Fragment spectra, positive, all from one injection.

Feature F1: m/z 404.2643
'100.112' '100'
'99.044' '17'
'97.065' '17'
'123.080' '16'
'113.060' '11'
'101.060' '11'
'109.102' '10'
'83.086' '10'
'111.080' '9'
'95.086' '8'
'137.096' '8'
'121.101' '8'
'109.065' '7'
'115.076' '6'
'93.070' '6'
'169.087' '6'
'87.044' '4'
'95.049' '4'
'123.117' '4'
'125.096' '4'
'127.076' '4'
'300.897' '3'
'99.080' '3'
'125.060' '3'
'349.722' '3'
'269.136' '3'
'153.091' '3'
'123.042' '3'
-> Ion formula probably C20H38NO7+. This scan alone may not settle the call. Confidence 0.83. Retention time: 553 s.

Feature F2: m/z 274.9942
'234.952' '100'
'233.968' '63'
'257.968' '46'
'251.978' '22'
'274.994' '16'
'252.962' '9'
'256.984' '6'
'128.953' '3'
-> Reads as inorganic or metal-containing ion. Confidence 0.80. Retention time: 557 s.

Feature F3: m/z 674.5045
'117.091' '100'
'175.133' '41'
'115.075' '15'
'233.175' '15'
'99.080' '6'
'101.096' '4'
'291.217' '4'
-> Likely PPG (11), CC(O)COC(C)COC(C)COC(C)COC(C)COC(C)COC(C)COC(C)COC(C)COC(C)COC(C)CO (C33H68O12, [M+NH4]+). Confidence 0.71. Retention time: 558 s.
Candidates for C33H68O12 [M+NH4]+, with the chance of each: PPG (11), CC(O)COC(C)COC(C)COC(C)COC(C)COC(C)COC(C)COC(C)COC(C)COC(C)COC(C)CO (0.71) | something else (0.29)

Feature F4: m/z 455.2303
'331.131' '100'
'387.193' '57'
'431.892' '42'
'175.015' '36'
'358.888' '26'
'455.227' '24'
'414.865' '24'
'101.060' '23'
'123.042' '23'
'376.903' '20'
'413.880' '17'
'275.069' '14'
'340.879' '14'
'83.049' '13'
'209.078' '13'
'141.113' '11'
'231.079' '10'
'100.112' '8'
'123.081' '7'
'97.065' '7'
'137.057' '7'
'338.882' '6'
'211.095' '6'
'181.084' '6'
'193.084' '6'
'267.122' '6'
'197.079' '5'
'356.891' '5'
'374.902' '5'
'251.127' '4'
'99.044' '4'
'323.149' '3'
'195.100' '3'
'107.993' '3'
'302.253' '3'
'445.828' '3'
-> Fragments with one fitting formula: 141.113 C6H13N4+, 101.060 C5H9O2+, 83.049 C5H7O+. Retention time: 558 s.

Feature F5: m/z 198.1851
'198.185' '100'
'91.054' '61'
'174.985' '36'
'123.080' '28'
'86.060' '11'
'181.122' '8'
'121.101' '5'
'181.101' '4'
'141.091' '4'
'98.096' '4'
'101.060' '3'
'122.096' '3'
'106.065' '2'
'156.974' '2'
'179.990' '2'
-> Fragment formulas: 121.101 C9H13+, 91.054 C7H7+, 86.060 C4H8NO+. Ion formula probably C12H24NO+. Retention time: 558 s.

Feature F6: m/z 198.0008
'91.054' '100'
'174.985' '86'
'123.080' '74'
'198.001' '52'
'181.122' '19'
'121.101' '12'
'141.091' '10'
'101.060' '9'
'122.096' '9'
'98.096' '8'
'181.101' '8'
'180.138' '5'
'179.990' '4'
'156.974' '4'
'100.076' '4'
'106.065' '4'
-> Reads as metal adduct ion. Confidence 0.51. Retention time: 560 s.

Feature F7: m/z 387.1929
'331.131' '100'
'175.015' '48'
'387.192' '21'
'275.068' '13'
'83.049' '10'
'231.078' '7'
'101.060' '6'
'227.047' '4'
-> Losses from the precursor: C4H8 to 331.131. Fragments with one fitting formula: 101.060 C5H9O2+, 83.049 C5H7O+. Ranked ion formulas (unconfirmed): C24H28NaO3+ (85% of fragment height). Retention time: 560 s.

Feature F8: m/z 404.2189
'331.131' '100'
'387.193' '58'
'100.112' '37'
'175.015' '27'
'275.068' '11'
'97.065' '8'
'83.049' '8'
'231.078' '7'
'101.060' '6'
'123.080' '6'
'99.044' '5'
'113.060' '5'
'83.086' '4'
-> Reads as metal adduct ion. Confidence 0.57. Retention time: 560 s.

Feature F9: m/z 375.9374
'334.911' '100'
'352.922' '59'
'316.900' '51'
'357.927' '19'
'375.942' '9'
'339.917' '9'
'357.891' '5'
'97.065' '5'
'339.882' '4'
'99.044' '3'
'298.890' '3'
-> Reads as inorganic or metal-containing ion. Confidence 0.80. Retention time: 561 s.

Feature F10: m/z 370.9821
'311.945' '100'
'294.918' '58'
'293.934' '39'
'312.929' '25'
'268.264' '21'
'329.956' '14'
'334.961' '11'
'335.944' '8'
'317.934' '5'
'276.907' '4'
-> Reads as inorganic or metal-containing ion. Confidence 0.80. Retention time: 563 s.

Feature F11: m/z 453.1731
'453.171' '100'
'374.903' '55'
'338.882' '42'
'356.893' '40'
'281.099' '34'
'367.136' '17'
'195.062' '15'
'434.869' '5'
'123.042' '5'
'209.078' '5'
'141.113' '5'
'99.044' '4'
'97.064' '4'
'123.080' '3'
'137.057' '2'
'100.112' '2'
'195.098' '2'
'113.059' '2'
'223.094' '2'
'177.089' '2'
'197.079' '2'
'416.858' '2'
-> Ion formula C20H30NaO10+; adduct and structure open. This scan alone may not settle the call. Retention time: 568 s.

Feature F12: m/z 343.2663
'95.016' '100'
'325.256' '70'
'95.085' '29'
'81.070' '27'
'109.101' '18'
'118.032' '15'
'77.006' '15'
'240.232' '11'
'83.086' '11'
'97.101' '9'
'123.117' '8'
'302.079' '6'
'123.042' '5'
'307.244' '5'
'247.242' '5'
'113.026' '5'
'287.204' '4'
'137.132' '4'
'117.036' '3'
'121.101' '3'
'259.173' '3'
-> Losses from the precursor: H2O to 325.256. Fragments: 325.256 C20H37OS+, 95.085 C7H11+, 95.016 C2H7O2S+. Ion C20H39O2S+, likely [M+H]+ of C20H38O2S; structure open. Confidence 0.75. Retention time: 569 s.
Candidates for C20H38O2S [M+H]+, with the chance of each: CCCCCC=CCC=CCCCCCCCCS(=O)CCO (in silico) (0.18) | something else (0.82)

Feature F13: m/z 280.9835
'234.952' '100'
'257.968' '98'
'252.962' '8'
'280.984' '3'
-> Reads as inorganic or metal-containing ion. Confidence 0.80. Retention time: 569 s.

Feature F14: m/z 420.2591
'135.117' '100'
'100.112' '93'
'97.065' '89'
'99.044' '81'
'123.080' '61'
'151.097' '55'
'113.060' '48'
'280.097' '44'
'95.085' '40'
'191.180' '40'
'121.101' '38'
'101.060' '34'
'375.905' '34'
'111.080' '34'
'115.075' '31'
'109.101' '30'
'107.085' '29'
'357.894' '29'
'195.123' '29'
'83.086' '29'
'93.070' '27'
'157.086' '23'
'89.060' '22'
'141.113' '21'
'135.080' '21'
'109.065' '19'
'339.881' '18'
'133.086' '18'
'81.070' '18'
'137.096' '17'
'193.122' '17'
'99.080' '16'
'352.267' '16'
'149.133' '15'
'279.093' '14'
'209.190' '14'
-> Peaks explained: 135.117 C10H15+, 97.065 C6H9O+. Ion formula probably C20H38NO8+. Confidence 0.79. Retention time: 570 s.

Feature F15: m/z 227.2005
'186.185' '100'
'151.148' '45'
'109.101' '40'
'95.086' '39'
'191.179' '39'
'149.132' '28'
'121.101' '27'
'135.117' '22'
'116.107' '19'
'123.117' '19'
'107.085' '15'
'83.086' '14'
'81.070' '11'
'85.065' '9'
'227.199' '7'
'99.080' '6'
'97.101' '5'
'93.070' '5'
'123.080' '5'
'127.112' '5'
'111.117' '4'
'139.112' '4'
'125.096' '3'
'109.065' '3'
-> Losses from the precursor: 2 H2O to 191.179. Assigned ions: 151.148 C11H19+, 109.101 C8H13+. Ion C14H27O2+, likely [M+H]+ of C14H26O2; structure open. Confidence 0.97. Retention time: 570 s.

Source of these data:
Source given for the study: environmental samples
Acquired on: Q Exactive
Study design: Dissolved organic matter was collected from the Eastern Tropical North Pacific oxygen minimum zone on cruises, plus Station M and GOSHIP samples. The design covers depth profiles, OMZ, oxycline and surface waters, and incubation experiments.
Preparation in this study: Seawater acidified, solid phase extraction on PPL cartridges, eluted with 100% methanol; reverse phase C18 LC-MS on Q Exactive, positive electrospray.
Extract: solid phase extraction (PPL), methanol
Material: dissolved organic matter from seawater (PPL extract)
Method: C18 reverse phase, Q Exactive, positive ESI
Study: Lab ETNP 2017 and 2018
